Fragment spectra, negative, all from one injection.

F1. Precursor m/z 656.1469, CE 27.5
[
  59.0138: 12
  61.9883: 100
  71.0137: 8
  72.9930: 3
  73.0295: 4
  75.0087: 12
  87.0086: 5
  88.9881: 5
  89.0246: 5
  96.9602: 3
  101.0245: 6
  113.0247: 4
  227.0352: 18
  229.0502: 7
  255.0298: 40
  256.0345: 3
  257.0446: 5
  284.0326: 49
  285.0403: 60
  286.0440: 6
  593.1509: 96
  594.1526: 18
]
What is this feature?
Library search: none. No confident formula. Fragments with one fitting formula: 101.0245 C4H5O3-, 75.0087 C2H3O3-, 71.0137 C3H3O2-, 59.0138 C2H3O2-.

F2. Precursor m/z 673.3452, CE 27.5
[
  59.0138: 4
  71.0139: 2
  83.0502: 5 = C5H7O-
  150.0686: 2
  163.1127: 3
  165.1281: 3
  171.1027: 3
  209.1181: 100 = C12H17O3-
  210.1214: 6
  227.1287: 13 = C12H19O4-
  253.0930: 5 = C9H17O8-
]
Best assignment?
Likely the lipid MGDG 24:4;O4 (C33H54O14, [M-H]-). Estimated probability 0.75.

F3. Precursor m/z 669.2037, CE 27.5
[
  70.0728: 3
  121.0293: 7 = C7H5O2-
  122.0376: 4
  134.0374: 50 = C8H6O2-•
  137.0244: 8 = C7H5O3-
  149.0244: 12 = C8H5O3-
  149.0608: 15 = C9H9O2-
  150.0323: 38 = C8H6O3-•
  151.0374: 2
  165.0557: 39 = C9H9O3-
  178.0271: 29 = C9H6O4-•
  180.0428: 3
  193.0505: 100 = C10H9O4-
  194.0535: 5
  195.0661: 21 = C10H11O4-
  282.0893: 4
  341.1030: 13 = C19H17O6-
  389.1243: 35 = C20H21O8-
  390.1270: 3
  507.1519: 6 = C24H27O12-
  551.1759: 11
  669.2035: 28 = C30H37O17- (precursor)
]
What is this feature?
Ion C30H37O17-, likely [M-H]- of C30H38O17; structure open. Estimated probability 0.85.

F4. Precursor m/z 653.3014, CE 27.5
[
  78.9590: 100 = O3P-
  149.0009: 5 = C4H6O4P-
  205.1599: 2
  285.1262: 4
  355.1675: 3
  447.1335: 6
  653.3011: 54 = C33H51O9P2- (precursor)
]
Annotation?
Best ion formula, uncertain: C33H51O9P2-. Estimated probability 0.64.

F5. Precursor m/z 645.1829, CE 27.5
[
  59.0138: 3
  61.9885: 2
  71.0137: 3
  72.9931: 6 = C2HO3-
  87.0088: 3
  96.9931: 7 = C4HO3-
  115.0553: 6 = C9H7-
  117.0193: 4
  147.0453: 11 = C9H7O2-
  205.1023: 3
  233.0972: 20 = C17H13O-
  277.0867: 7
  295.0974: 100 = C18H15O4-
  296.1011: 8
]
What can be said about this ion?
Ion C31H33O15-, likely [M-H]- of C31H34O15; structure open. Estimated probability 0.74.

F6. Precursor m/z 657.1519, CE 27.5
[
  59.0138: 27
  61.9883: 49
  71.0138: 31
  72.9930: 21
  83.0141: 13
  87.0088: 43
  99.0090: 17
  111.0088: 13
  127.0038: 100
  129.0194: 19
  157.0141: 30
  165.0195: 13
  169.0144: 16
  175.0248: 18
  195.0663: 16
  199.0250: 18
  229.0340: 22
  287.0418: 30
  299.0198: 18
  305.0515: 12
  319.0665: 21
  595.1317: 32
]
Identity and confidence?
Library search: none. No confident formula. Fragments with one fitting formula: 127.0038 C5H3O4-, 111.0088 C5H3O3-, 99.0090 C4H3O3-, 87.0088 C3H3O3-, 83.0141 C4H3O2-, 72.9930 C2HO3-, 71.0138 C3H3O2-, 59.0138 C2H3O2-.

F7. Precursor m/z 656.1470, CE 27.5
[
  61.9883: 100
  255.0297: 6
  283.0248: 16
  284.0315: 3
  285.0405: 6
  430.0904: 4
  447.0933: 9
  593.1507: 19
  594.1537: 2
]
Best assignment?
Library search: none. Tentative formulas, best first: C20H35NO21P- 0.12.

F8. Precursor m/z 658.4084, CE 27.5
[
  61.9883: 2
  78.9590: 11 = O3P-
  140.0120: 4 = C2H7NO4P-
  155.1439: 4
  196.0381: 2
  201.1496: 100 = C11H21O3-
  202.1528: 6
  277.2172: 25 = C18H29O2-
  278.2209: 2
  474.2628: 3
  658.4091: 17 = C34H61NO9P- (precursor)
]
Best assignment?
Likely the lipid PS O-28:3 (C34H62NO9P, [M-H]-). Estimated probability 0.77.

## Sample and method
Source given for the study: Euonymus alatus
Mass spectrometer: Q Exactive
Dataset: Reference metabolome of Euonymus alatus, several tissues, redundant spectra removed
